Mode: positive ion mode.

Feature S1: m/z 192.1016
strong (>30%): 120.081 [C8H10N+] 105.001 103.054 [C8H7+] 123.010
medium (5-30%): 151.006 169.016 187.028 121.084 93.069 [C7H9+] 135.045 [C8H7O2+] 107.050 [C7H7O+] 91.054 [C7H7+] 190.018 176.038 71.950 77.037 119.080 141.020
What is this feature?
Ion formula probably C11H14NO2+. This spectrum alone may not be enough to confirm it. Retention 3.8 min.

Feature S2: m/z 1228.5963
strong (>30%): 1210.586 [C56H92NO27+] 1211.589 [C56H93NO27+•]
medium (5-30%): 1212.590 754.439 303.050 [C15H11O7+] 1213.595
weak (<5%): 755.440
What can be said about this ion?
Likely formula C56H93NO28 ([M+H]+, ion C56H94NO28+). Likely class: Steroids and steroid derivatives. Retention 3.9 min.

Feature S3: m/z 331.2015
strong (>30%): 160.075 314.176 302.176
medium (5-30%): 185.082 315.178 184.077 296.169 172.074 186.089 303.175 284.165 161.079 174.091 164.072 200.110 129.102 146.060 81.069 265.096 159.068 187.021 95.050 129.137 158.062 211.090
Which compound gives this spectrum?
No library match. Formula: undetermined. Small ions: 129.102 C6H13N2O+, 81.069 C6H9+. Retention 3.9 min.

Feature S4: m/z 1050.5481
strong (>30%): 1032.537 [C50H82NO21+] 1033.539
medium (5-30%): 1034.542
weak (<5%): 1035.553
What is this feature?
Ion formula probably C50H84NO22+. This ion alone may not settle the call. Retention 4.2 min.

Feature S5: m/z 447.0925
strong (>30%): 271.060 [C15H11O5+]
medium (5-30%): 430.332 272.063 431.334 273.222
Identity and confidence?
Likely apigenin-7-O-glucuronide, O=C(O)C1OC(Oc2cc(O)c3c(=O)cc(-c4ccc(O)cc4)oc3c2)C(O)C(O)C1O or a close isomer (C21H18O11, [M+H]+). A better scan would help confirm this. Retention 4.2 min.
Candidates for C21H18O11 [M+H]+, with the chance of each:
apigenin-7-O-glucuronide, O=C(O)C1OC(Oc2cc(O)c3c(=O)cc(-c4ccc(O)cc4)oc3c2)C(O)C(O)C1O, p=16%
baicalin, O=C(O)C1OC(Oc2cc3oc(-c4ccccc4)cc(=O)c3c(O)c2O)C(O)C(O)C1O, p=8%
none of these, p=76%

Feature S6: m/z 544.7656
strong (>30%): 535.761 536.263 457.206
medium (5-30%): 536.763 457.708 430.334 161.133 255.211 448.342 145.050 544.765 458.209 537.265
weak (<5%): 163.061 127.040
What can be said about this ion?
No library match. Formula: undetermined. Small ions: 161.133 C12H17+, 145.050 C6H9O4+. Retention 4.2 min.

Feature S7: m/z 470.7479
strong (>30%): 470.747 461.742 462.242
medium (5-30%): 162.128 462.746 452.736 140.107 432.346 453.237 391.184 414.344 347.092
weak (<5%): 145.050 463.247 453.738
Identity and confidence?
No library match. Formula: undetermined. Mass differences fit H2O to 452.736. Small ions: 162.128 C11H16N+, 145.050 C7H5N4+, 140.107 C8H14NO+. Retention 4.3 min.

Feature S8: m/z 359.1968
strong (>30%): 144.081 [C10H10N+] 286.181 342.169 [C20H24NO4+] 180.080 [C13H10N+] 168.080 [C12H10N+]
medium (5-30%): 324.160 [C20H22NO3+] 282.149 196.077 130.065 [C9H8N+] 343.176 [C20H25NO4+•] 146.059 [C9H8NO+] 182.095 296.165 306.147 298.180 [C19H24NO2+] 188.072 170.097 169.086 156.080 [C11H10N+] 260.144 280.168 287.184 284.163 283.153 181.085 359.200 [C20H27N2O4+ precursor] 210.091 [C14H12NO+] 325.159 197.080 278.153 [C19H20NO+] 145.083 344.173
weak (<5%): 195.102 [C11H15O3+] 200.071 [C12H10NO2+] 132.082 240.171
What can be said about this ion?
Likely formula C20H26N2O4 ([M+H]+, ion C20H27N2O4+). Retention 4.4 min.
Candidates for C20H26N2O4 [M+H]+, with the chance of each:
O=C(O)CCCCCCCC1NC(C(=O)O)Cc2c1[nH]c1ccccc21 (in silico), p=15%
none of these, p=85%

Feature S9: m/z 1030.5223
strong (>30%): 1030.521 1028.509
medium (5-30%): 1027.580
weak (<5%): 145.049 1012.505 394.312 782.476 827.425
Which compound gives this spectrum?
Ion formula probably C50H80NO21+. Retention 4.4 min.

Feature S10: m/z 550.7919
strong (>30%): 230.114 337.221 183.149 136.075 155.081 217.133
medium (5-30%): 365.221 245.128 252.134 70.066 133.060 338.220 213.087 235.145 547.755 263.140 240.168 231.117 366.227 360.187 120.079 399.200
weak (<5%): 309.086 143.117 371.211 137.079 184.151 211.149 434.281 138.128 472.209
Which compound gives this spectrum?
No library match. Formula: undetermined. Small ions: 155.081 C7H11N2O2+, 136.075 C8H10NO+. Often a marker: 136.075 (tyrosine immonium); isomers are possible. Retention 4.4 min.

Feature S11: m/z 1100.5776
strong (>30%): 1100.574 594.326 365.216 838.446 595.329
medium (5-30%): 839.446 337.225 230.114 244.132 [C15H18NO2+] 871.464 360.189 [C15H22N9O2+] 609.338 872.475 399.197 245.125 [C10H13N8+] 1097.562 135.001 366.228 [C21H28N5O+] 610.341 577.299
weak (<5%): 1098.053 840.447 604.321 627.349 217.132 408.188 873.477 741.395 263.136 [C10H15N8O+] 576.315 596.323
Annotation?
The ion is C55H78N11O13+. Likely class: Carboxylic acids and derivatives. Retention 4.4 min.

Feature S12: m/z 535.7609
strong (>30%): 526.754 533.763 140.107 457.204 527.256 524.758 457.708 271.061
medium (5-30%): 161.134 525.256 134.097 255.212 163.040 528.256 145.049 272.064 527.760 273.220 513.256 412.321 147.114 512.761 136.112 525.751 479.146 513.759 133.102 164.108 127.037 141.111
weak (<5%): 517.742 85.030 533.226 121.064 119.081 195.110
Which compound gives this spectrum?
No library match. Formula: undetermined. Small ions: 145.049 C6H9O4+, 140.107 C8H14NO+, 136.112 C9H14N+, 134.097 C9H12N+. Retention 4.4 min.

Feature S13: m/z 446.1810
strong (>30%): 250.108 [C13H16NO4+] 164.071 [C9H10NO2+]
medium (5-30%): 251.112 165.074 87.044 [C4H7O2+] 372.146 236.091 [C12H14NO4+] 137.060 [C8H9O2+]
What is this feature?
Ion formula probably C23H28NO8+. Retention 4.5 min.

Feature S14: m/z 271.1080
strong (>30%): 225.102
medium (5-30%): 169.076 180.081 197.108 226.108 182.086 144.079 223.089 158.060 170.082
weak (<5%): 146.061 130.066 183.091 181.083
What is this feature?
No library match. Ranked ion formulas (unconfirmed): C15H15N2O3+ (39% of fragment height). If right, neutral C15H14N2O3, [M+H]+. If C15H15N2O3+: peaks explained: 225.102 C14H13N2O+, 197.108 C13H13N2+, 183.091 C12H11N2+, 180.081 C13H10N+, 169.076 C11H9N2+, 158.060 C10H8NO+, 146.061 C9H8NO+, 130.066 C9H8N+. Mass differences fit CH2O2 to 225.102, C2H2O3 to 197.108. Retention 4.5 min.

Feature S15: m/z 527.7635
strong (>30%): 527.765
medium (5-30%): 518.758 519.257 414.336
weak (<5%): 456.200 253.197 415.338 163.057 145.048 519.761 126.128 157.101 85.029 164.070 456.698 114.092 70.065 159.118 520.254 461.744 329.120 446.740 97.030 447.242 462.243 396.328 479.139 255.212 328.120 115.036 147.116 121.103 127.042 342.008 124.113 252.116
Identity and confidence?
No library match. Formula: undetermined. Small ions: 157.101 C12H13+, 70.065 C4H8N+. Often a marker: 70.065 (proline immonium); isomers are possible. Retention 4.6 min.

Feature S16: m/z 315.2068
strong (>30%): 144.081 [C10H10N+] 298.180 [C19H24NO2+] 286.180 [C18H24NO2+] 170.096 [C12H12N+]
medium (5-30%): 169.088 [C12H11N+•] 299.183 156.084 184.111 [C13H14N+] 145.086 182.096 [C13H12N+] 130.064 [C9H8N+] 168.078 268.171 280.170 287.182
Best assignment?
Likely formula C19H26N2O2 ([M+H]+, ion C19H27N2O2+). Retention 4.6 min.
Candidates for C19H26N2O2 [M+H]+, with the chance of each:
O=C(O)CCCCCCCC1NCCc2c1[nH]c1ccccc21 (in silico), p=17%
none of these, p=83%

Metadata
Source given for the study: food metagenome
MS platform: maXis
Preparation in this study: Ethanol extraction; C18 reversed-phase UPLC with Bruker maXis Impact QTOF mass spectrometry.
Method: C18 RP-UPLC, Bruker maXis Impact QTOF
Material: food
Extract: ethanol
Study: ONR - Human Diet - QTOF
Tags: food
